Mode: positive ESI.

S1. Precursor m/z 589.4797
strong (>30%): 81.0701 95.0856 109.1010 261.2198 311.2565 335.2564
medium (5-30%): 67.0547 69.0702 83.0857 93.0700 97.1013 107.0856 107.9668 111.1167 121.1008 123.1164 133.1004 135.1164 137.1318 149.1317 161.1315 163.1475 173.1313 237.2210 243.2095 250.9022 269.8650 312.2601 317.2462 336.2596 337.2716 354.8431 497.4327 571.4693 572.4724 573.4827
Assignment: Fragments with one fitting formula: 121.1008 C9H13+, 111.1167 C8H15+, 109.1010 C8H13+, 107.0856 C8H11+, 97.1013 C7H13+, 95.0856 C7H11+, 93.0700 C7H9+, 83.0857 C6H11+, 81.0701 C6H9+, 69.0702 C5H9+, 67.0547 C5H7+. No confident formula. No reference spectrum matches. tR 17.0 min.

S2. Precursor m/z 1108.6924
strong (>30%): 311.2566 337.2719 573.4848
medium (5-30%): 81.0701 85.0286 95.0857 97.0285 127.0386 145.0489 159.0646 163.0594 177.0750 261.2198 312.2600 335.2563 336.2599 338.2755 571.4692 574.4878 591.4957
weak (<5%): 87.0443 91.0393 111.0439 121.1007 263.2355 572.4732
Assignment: Fragments with one fitting formula: 97.0285 C5H5O2+, 95.0857 C7H11+, 85.0286 C4H5O2+, 81.0701 C6H9+. No confident formula. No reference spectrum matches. tR 17.0 min.

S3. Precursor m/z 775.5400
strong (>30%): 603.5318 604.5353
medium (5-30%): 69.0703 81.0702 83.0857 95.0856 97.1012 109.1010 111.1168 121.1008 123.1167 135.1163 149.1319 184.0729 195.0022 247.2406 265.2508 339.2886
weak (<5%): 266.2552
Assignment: Fragments with one fitting formula: 123.1167 C9H15+, 121.1008 C9H13+, 111.1168 C8H15+, 109.1010 C8H13+, 97.1012 C7H13+, 95.0856 C7H11+, 83.0857 C6H11+, 81.0702 C6H9+, 69.0703 C5H9+. No confident formula. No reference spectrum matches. tR 17.1 min.

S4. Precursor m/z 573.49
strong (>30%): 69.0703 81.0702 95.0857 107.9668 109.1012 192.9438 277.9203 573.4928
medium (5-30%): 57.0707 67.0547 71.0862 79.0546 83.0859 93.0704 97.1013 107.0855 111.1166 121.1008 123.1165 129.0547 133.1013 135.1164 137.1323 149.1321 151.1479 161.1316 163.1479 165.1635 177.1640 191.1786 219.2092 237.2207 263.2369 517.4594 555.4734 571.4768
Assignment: Fragments with one fitting formula: 165.1635 C12H21+, 163.1479 C12H19+, 151.1479 C11H19+, 137.1323 C10H17+, 135.1164 C10H15+, 133.1013 C10H13+, 123.1165 C9H15+, 121.1008 C9H13+, 111.1166 C8H15+, 109.1012 C8H13+, 107.0855 C8H11+, 97.1013 C7H13+, 95.0857 C7H11+, 93.0704 C7H9+, 83.0859 C6H11+, 81.0702 C6H9+, 79.0546 C6H7+, 71.0862 C5H11+, 69.0703 C5H9+, 67.0547 C5H7+, 57.0707 C4H9+. No confident formula. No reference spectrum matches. tR 17.1 min.

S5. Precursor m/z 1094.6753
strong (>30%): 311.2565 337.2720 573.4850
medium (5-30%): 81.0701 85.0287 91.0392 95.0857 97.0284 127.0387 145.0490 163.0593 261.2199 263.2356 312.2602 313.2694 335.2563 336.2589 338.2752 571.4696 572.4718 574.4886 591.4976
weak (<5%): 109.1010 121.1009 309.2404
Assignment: Fragments with one fitting formula: 95.0857 C7H11+, 91.0392 C3H7O3+, 85.0287 C4H5O2+, 81.0701 C6H9+. No confident formula. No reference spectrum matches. tR 17.1 min.

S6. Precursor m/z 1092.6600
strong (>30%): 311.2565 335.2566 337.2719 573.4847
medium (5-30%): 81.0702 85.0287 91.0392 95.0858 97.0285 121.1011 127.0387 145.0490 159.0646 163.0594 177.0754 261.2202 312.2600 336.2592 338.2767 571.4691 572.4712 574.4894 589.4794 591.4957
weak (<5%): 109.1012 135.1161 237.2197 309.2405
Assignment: Fragments with one fitting formula: 121.1011 C9H13+, 97.0285 C5H5O2+, 95.0858 C7H11+, 91.0392 C3H7O3+, 85.0287 C4H5O2+, 81.0702 C6H9+. No confident formula. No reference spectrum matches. tR 17.1 min.

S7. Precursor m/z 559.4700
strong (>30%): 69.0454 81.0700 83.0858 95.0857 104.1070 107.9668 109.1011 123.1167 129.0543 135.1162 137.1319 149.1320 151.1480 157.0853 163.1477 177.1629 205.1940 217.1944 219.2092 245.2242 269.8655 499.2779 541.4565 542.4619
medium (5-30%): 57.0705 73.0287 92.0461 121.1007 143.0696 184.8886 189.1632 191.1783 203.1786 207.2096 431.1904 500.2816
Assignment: Fragments with one fitting formula: 151.1480 C11H19+, 123.1167 C9H15+, 109.1011 C8H13+, 104.1070 C5H14NO+, 95.0857 C7H11+, 83.0858 C6H11+, 81.0700 C6H9+, 73.0287 C3H5O2+, 69.0454 C3H5N2+, 57.0705 C4H9+. Commonly read as 104.1070 (choline), though other structures fit. No confident formula. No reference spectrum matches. tR 17.1 min.

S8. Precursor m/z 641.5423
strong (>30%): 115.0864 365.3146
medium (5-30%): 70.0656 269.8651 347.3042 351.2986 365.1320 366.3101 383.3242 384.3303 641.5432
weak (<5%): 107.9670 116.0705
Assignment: Fragments with one fitting formula: 115.0864 C5H11N2O+, 70.0656 C4H8N+. No confident formula. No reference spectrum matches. tR 17.1 min.

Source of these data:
Species: Nostoc punctiforme
Mass spectrometer: Q Exactive
Preparation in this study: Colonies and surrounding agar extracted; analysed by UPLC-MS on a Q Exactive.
Strain: ATCC 29133 (PCC 73102)
Genotype: wild type
Extract: agar surrounding colonies
Study: Nostoc punctiforme ATCC 29133
